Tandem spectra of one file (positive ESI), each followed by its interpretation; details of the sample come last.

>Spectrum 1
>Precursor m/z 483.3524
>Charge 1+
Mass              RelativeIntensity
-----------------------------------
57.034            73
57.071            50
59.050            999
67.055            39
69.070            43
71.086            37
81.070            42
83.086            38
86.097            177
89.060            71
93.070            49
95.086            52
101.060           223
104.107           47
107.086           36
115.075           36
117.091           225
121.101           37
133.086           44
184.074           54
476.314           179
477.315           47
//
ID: Fragments with one fitting formula: 117.091 C6H13O2+, 101.060 C5H9O2+, 95.086 C7H11+, 89.060 C4H9O2+, 86.097 C5H12N+, 57.071 C4H9+. Retention 55.6 min.

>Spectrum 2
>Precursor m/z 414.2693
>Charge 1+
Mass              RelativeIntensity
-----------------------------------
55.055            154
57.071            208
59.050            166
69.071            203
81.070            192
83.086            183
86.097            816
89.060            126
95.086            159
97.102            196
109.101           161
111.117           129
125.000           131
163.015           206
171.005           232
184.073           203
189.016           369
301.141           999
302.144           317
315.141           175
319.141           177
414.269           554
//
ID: Fragments with one fitting formula: 109.101 C8H13+, 97.102 C7H13+, 95.086 C7H11+, 86.097 C5H12N+, 83.086 C6H11+, 81.070 C6H9+, 69.071 C5H9+, 59.050 C3H7O+. Retention 55.4 min.

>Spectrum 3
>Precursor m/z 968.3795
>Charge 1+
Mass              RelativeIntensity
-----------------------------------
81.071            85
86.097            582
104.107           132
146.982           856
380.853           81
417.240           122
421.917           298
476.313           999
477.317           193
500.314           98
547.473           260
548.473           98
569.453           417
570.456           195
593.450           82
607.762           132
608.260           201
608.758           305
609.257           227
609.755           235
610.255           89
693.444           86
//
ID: Fragments with one fitting formula: 104.107 C5H14NO+, 86.097 C5H12N+, 81.071 C6H9+. Retention 55.4 min.

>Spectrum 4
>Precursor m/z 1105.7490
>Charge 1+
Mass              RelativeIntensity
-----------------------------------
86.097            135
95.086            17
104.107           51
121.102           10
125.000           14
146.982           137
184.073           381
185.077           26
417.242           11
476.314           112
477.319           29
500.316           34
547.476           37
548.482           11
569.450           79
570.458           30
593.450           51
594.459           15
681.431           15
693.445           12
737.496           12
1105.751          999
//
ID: Fragments with one fitting formula: 104.107 C5H14NO+, 86.097 C5H12N+. Retention 55.4 min.

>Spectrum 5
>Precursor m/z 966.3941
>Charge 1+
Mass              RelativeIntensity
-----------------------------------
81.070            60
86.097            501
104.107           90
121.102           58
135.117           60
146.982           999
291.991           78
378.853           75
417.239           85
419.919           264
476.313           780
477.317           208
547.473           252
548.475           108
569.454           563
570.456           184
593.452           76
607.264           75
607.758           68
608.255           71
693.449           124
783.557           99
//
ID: Fragments with one fitting formula: 135.117 C10H15+, 121.102 C9H13+, 104.107 C5H14NO+, 86.097 C5H12N+, 81.070 C6H9+. Retention 55.4 min.

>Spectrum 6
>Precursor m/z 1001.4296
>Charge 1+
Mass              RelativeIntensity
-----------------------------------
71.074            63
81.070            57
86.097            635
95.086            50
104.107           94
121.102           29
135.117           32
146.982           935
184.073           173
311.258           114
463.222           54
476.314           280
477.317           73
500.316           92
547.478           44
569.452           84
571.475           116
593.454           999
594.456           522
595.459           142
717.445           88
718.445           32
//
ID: Fragments with one fitting formula: 104.107 C5H14NO+, 95.086 C7H11+, 86.097 C5H12N+, 81.070 C6H9+. Retention 55.5 min.

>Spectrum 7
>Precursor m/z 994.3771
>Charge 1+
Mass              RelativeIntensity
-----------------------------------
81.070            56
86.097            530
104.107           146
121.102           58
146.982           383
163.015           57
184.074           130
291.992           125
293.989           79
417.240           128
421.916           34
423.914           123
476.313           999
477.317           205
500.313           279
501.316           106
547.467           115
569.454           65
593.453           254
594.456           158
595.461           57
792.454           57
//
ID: Fragments with one fitting formula: 121.102 C9H13+, 104.107 C5H14NO+, 86.097 C5H12N+, 81.070 C6H9+. Retention 55.5 min.

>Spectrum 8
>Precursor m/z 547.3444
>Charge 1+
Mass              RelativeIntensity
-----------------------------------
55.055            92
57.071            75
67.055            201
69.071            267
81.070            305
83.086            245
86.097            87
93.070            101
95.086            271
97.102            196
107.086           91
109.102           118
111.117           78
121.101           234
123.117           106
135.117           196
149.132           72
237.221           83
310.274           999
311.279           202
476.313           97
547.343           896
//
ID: Fragments with one fitting formula: 135.117 C10H15+, 121.101 C9H13+, 97.102 C7H13+, 95.086 C7H11+, 83.086 C6H11+, 81.070 C6H9+, 69.071 C5H9+, 67.055 C5H7+. Retention 55.5 min.

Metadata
Organism or sample type: Bathymodiolus brooksi
Acquired on: Q Exactive
Preparation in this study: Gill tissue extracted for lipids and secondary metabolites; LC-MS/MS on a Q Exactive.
Sample: material: gill tissue
Data set: Bathymodiolus comp
Keywords: metabolomics
Accession: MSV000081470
